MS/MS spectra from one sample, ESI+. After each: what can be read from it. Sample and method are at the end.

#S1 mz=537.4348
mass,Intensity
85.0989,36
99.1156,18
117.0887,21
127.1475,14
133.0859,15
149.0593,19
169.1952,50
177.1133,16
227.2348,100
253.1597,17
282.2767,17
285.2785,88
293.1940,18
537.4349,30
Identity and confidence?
Fragments with one fitting formula: 127.1475 C9H19+, 99.1156 C7H15+. No confident formula. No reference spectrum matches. Eluted at 10.3 min.

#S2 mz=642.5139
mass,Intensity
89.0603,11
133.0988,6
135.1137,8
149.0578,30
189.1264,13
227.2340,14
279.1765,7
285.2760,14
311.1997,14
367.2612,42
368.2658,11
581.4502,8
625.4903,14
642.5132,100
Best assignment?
Best ion formula, uncertain: C33H72NO10+. Another ion of the same compound would help confirm this. Eluted at 10.3 min.

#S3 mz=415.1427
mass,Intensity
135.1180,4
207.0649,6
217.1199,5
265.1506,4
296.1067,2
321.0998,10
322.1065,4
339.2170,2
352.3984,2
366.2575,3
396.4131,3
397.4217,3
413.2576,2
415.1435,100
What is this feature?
Candidate ion formulas, none certain: C20H23N4O4S+, score 0.17. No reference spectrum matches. Eluted at 10.4 min.

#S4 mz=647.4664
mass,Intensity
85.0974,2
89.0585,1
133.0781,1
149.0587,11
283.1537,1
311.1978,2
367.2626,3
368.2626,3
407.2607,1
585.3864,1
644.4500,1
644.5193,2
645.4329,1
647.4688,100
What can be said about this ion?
Tentatively CCCCCCCCCCCCOCC(C)OCC(C)OCC(C)OCCOCCOCCOCCOCCOCCO or a related isomer (C33H68O10, [M+Na]+). Class: Organooxygen compounds. Another ion of the same compound would help confirm this. Estimated probability 0.51. Eluted at 10.3 min.
Fragment ions: 647.4688 C33H68NaO10+ precursor | 407.2607 C20H39O8+ | 311.1978 C21H27O2+ | 149.0587 C9H9O2+ | 89.0585 C4H9O2+

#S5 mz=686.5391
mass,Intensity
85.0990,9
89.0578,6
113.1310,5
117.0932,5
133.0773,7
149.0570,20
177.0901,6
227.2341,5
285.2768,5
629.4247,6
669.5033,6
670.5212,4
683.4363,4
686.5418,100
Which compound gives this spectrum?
Fragments with one fitting formula: 113.1310 C8H17+. No confident formula. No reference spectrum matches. Eluted at 10.3 min.

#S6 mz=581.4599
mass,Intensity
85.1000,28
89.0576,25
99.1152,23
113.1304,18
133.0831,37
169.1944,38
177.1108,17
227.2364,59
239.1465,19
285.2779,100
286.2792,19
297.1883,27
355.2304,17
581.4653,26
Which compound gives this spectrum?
Tentatively CCCCCCCCCCCCOCC(C)OCC(C)OCC(C)OCCOCCOCCOCCOCCO or a related isomer (C31H64O9, [M+H]+). Class: Organooxygen compounds. Estimated probability 0.52. Eluted at 10.3 min.
Ranked candidates for C31H64O9 [M+H]+: 0.37 CCCCCCCCCCCCOCC(C)OCC(C)OCC(C)OCCOCCOCCOCCOCCO | 0.63 none of these
Fragment ions: 355.2304 C16H35O8+ | 297.1883 C13H29O7+ | 285.2779 C18H37O2+ | 239.1465 C10H23O6+ | 169.1944 C12H25+ | 99.1152 C7H15+ | 85.1000 C6H13+

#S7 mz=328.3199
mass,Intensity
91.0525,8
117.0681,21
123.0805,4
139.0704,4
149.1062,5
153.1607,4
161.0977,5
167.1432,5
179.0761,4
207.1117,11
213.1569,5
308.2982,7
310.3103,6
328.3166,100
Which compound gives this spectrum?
No confident formula. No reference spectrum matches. Eluted at 10.3 min.

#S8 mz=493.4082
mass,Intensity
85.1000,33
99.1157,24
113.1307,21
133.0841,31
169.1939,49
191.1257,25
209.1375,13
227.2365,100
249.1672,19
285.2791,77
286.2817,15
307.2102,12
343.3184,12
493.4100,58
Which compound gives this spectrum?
Fragments with one fitting formula: 169.1939 C12H25+, 99.1157 C7H15+, 85.1000 C6H13+. No confident formula. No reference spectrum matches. Eluted at 10.3 min.

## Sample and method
Study organism: Sediment community
Mass spectrometer: maXis
Run details: material: sediment extract; method: maXis; extract: ethyl acetate
Project: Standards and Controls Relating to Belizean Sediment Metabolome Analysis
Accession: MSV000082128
